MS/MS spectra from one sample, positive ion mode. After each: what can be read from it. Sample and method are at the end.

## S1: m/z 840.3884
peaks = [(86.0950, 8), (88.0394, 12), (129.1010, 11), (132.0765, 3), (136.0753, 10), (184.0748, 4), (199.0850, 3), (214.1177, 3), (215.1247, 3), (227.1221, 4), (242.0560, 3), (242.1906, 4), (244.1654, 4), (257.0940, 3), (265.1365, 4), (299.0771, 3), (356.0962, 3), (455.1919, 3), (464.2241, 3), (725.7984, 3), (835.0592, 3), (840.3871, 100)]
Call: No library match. No formula scored well. Fragments with one fitting formula: 88.0394 C3H6NO2+, 86.0950 C5H12N+. Retention time: 3.6 min.

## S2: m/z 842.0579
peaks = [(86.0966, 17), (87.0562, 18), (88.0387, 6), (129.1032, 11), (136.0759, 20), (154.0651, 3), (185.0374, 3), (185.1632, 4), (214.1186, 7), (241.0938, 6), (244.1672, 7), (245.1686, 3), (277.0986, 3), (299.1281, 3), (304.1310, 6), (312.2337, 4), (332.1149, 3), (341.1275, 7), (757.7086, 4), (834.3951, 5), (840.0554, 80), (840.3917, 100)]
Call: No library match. No formula scored well. Fragments with one fitting formula: 88.0387 C3H6NO2+, 87.0562 C3H7N2O+, 86.0966 C5H12N+. Retention time: 3.6 min.

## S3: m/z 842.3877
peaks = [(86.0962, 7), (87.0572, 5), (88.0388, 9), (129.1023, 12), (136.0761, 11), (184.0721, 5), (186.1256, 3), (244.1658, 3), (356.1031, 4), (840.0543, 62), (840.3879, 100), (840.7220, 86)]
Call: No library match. No formula scored well. Fragments with one fitting formula: 88.0388 C3H6NO2+, 87.0572 C3H7N2O+, 86.0962 C5H12N+. Retention time: 3.6 min.

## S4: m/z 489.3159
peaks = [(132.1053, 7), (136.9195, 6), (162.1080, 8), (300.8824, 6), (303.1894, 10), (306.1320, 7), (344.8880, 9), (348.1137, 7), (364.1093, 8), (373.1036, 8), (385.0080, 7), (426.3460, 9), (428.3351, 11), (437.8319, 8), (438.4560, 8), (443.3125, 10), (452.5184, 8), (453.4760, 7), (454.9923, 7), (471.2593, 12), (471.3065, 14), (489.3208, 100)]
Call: Best ion formula, uncertain: C27H46NaO6+. Another ion of the same compound would help confirm this. Retention time: 4.9 min.

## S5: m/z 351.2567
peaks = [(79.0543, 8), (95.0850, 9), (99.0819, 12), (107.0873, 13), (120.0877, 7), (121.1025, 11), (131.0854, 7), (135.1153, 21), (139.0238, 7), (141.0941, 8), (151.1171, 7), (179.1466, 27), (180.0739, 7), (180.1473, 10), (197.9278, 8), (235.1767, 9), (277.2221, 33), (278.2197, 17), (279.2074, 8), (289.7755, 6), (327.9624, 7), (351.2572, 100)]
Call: Best ion formula, uncertain: C21H35O4+. This scan alone may not settle the call. Retention time: 5.5 min.

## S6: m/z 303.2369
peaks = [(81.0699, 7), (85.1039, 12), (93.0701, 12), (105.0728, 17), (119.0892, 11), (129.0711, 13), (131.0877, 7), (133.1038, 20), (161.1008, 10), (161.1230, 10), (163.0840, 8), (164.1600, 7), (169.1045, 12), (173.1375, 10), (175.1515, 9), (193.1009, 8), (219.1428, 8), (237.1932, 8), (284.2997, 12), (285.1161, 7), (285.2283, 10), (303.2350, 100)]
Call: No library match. Formula candidates: C17H35O2S+, score 0.72. If right, neutral C17H34O2S, [M+H]+. Under C17H35O2S+: peaks explained: 173.1375 C10H21S+, 161.1008 C8H17OS+, 133.1038 C7H17S+, 119.0892 C6H15S+, 105.0728 C5H13S+, 93.0701 C7H9+. Losses from the precursor: H2O to 285.2283. Retention time: 5.8 min.

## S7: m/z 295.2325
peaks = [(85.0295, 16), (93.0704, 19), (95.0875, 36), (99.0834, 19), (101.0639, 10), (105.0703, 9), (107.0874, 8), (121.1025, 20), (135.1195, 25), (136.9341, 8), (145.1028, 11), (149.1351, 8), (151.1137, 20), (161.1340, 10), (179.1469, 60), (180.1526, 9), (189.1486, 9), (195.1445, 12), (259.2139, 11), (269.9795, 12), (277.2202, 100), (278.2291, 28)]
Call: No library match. No formula scored well. Losses from the precursor: H2O to 277.2202. Fragments with one fitting formula: 95.0875 C7H11+, 85.0295 C4H5O2+. Retention time: 5.9 min.

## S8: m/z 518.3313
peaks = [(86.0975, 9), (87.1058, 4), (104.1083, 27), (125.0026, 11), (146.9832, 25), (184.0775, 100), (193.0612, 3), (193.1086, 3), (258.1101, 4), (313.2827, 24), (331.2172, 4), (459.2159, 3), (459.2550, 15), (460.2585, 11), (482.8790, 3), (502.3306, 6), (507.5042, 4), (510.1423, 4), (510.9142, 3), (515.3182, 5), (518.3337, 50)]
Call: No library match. No formula scored well. Losses from the precursor: C3H9N to 459.2550. Fragments with one fitting formula: 104.1083 C5H14NO+, 86.0975 C5H12N+. Possible markers: 104.1083 (choline). Retention time: 5.9 min.

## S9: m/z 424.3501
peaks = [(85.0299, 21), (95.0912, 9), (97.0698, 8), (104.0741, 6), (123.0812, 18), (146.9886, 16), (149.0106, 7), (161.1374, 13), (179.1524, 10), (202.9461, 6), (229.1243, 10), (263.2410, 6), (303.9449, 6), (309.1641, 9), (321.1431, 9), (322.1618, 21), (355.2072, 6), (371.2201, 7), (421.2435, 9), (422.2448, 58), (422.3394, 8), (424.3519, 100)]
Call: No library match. No formula scored well. Fragments with one fitting formula: 85.0299 C4H5O2+. Retention time: 5.9 min.

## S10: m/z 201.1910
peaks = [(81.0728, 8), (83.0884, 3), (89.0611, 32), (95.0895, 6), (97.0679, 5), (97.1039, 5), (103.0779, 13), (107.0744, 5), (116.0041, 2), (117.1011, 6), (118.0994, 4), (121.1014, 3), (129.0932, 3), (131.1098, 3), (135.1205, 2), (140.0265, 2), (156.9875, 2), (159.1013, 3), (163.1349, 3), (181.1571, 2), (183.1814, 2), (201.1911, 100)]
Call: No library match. No formula scored well. Retention time: 6.1 min.

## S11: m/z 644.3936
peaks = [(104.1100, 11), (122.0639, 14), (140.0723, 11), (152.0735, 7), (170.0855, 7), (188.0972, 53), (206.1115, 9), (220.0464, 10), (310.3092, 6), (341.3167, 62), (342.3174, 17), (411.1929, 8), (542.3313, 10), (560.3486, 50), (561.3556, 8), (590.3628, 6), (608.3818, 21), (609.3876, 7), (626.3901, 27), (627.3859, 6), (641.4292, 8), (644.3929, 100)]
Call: Assigned ions: 626.3901 C33H57NO8P+, 560.3486 C32H51NO5P+. Best ion formula, uncertain: C33H59NO9P+. (p = 0.52). Retention time: 6.2 min.
Candidates for C33H58NO9P [M+H]+, with the chance of each: 23% CC(CCNC(=O)CCP(=O)(O)CC(CCC(=O)O)COCO)C1CCC2C3CCC4CC(O)CCC4(C)C3CC(O)C12C; 77% none of these

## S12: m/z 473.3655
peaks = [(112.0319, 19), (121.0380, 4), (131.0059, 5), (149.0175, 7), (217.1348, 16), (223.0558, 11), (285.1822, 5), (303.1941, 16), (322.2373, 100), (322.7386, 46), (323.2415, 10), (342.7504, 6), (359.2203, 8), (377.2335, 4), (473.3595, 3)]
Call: Best ion formula, uncertain: C30H49O4+. Another ion of the same compound would help confirm this. Some main peaks are unassigned, so the spectrum may be mixed. Retention time: 6.3 min.

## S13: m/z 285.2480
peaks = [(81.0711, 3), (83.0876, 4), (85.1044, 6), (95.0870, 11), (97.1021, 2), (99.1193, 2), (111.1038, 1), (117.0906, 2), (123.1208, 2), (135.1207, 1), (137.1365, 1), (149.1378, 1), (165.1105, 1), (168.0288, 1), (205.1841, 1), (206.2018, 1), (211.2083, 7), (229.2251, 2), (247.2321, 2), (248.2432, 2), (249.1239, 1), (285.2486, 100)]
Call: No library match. No formula scored well. Fragments with one fitting formula: 83.0876 C6H11+, 81.0711 C6H9+. Retention time: 6.3 min.

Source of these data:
Source: Homo sapiens
Instrument: impact
Preparation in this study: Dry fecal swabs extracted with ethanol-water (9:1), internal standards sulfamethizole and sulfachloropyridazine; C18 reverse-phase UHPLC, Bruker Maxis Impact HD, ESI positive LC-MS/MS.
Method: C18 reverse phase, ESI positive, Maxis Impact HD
Extract: ethanol-water (9:1)
Clinical group: healthy
Time: day 0
Material: feces
Dataset: Malawi Legume Study
